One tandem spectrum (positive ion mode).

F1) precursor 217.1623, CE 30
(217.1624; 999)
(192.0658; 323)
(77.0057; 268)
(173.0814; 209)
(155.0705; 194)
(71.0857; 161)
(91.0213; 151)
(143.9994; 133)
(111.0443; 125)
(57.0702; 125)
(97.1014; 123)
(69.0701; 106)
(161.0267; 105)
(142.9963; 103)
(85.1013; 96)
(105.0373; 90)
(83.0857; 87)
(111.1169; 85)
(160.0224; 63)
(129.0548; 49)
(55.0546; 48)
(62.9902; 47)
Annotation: Best ion formula, uncertain: C12H25OS+. This spectrum alone may not be enough to confirm it. The spectrum may be mixed. It comes off at 1.0 min.

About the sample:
Organism or sample type: Arabidopsis thaliana
MS platform: Thermo Q Exactive HF hybrid Orbitrap
Method: HILIC amide, positive mode
Material: plant tissue
Project: Arabidopsis Nit1 knockout metabolomics
Repository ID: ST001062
